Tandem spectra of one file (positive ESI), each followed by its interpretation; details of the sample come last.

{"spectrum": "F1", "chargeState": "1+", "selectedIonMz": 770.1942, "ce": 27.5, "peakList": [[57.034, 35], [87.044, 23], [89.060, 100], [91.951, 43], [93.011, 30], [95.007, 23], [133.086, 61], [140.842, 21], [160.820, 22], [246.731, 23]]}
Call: Small ions: 89.060 C4H9O2+, 87.044 C4H7O2+, 57.034 C3H5O+. It comes off at 2.0 min.

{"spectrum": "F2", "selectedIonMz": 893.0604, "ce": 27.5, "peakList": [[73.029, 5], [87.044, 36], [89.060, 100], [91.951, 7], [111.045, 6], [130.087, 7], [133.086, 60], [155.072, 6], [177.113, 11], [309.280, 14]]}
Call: Small ions: 155.072 C8H11O3+, 89.060 C4H9O2+, 87.044 C4H7O2+, 73.029 C3H5O2+. The spectrum may be mixed. It comes off at 2.3 min.

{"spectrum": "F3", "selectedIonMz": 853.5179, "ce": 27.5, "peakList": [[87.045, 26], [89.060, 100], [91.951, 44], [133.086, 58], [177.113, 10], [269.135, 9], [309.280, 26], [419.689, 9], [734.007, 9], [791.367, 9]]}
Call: Small ions: 89.060 C4H9O2+, 87.045 C4H7O2+. It comes off at 2.5 min.

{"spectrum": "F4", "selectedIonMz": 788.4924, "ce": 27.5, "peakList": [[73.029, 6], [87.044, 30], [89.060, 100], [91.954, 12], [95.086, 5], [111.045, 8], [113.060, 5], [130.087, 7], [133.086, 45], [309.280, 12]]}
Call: Small ions: 89.060 C4H9O2+, 87.044 C4H7O2+, 73.029 C3H5O2+. It comes off at 2.4 min.

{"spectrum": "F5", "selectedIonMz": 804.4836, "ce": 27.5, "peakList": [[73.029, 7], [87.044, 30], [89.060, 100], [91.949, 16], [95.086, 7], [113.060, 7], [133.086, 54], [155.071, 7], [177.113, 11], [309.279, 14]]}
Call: Small ions: 95.086 C7H11+, 89.060 C4H9O2+, 87.044 C4H7O2+, 73.029 C3H5O2+. It comes off at 2.5 min.

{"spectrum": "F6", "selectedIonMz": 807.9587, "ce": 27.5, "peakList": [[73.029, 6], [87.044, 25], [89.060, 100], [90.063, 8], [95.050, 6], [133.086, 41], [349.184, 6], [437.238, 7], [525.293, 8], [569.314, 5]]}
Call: Small ions: 89.060 C4H9O2+, 87.044 C4H7O2+, 73.029 C3H5O2+. It comes off at 1.3 min.

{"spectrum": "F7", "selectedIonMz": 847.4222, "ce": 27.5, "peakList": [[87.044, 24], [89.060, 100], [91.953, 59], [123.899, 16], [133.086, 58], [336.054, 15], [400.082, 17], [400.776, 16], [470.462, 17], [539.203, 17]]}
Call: Small ions: 89.060 C4H9O2+, 87.044 C4H7O2+. It comes off at 1.5 min.

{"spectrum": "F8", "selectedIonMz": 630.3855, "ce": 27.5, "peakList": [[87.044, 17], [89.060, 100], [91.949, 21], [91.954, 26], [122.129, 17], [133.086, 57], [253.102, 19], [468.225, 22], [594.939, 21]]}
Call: Small ions: 89.060 C4H9O2+, 87.044 C4H7O2+. The spectrum may be mixed. It comes off at 1.6 min.

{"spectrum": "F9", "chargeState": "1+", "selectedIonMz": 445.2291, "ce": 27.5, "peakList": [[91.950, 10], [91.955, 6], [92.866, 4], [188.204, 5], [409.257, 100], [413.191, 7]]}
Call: Tentative composition C20H39NaO7P+. This ion alone may not settle the call. Some main peaks are unassigned, so the spectrum may be mixed. It comes off at 1.8 min.

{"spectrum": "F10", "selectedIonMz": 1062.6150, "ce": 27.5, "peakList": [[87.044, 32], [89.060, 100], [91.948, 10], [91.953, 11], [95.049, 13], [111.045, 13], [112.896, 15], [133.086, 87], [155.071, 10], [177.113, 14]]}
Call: Small ions: 89.060 C4H9O2+, 87.044 C4H7O2+. It comes off at 1.3 min.

{"spectrum": "F11", "selectedIonMz": 293.2084, "ce": 27.5, "peakList": [[57.070, 48, "C4H9+"], [62.941, 5], [91.950, 20], [121.065, 100, "C8H9O+"], [132.067, 17], [159.118, 7, "C12H15+"], [160.061, 45], [177.128, 16, "C12H17O+"], [181.088, 8], [183.857, 8]]}
Call: Tentative composition C18H29O3+. It comes off at 2.1 min.

{"spectrum": "F12", "chargeState": "1+", "selectedIonMz": 289.1049, "ce": 27.5, "peakList": [[91.951, 39], [145.066, 26, "C10H9O+"], [159.081, 26, "C11H11O+"], [187.076, 88, "C12H11O2+"], [215.071, 100, "C13H11O3+"], [219.102, 41, "C13H15O3+"], [229.087, 28, "C14H13O3+"], [247.098, 75, "C14H15O4+"], [261.112, 51, "C15H17O4+"], [289.108, 70, "C16H17O5+ (precursor)"]]}
Call: Tentative composition C16H17O5+. It comes off at 1.7 min.

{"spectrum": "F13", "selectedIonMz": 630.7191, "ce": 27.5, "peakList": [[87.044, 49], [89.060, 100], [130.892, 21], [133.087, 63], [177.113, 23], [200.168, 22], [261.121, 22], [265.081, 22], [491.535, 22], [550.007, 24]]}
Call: Small ions: 89.060 C4H9O2+, 87.044 C4H7O2+. The spectrum may be mixed. It comes off at 1.6 min.

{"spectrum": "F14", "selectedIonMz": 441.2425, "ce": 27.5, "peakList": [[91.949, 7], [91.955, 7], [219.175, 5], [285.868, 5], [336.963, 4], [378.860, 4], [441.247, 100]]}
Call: Tentative composition C22H37N2O5S+. It comes off at 1.5 min.

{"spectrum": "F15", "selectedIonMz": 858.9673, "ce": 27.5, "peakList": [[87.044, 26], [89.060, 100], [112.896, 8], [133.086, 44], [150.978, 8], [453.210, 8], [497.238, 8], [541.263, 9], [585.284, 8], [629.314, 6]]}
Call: Small ions: 89.060 C4H9O2+, 87.044 C4H7O2+. It comes off at 1.3 min.

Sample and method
Sample origin: Mus musculus
Mass spectrometer: Thermo Q Exactive Orbitrap
Medium: high-fat diet
Material: blood plasma
Treatment: vehicle
Sample: chromatography: Reversed phase; Thermo Acclaim C30 (150 x 2.1mm,3um); diet: HFD; sample source: Plasma
Data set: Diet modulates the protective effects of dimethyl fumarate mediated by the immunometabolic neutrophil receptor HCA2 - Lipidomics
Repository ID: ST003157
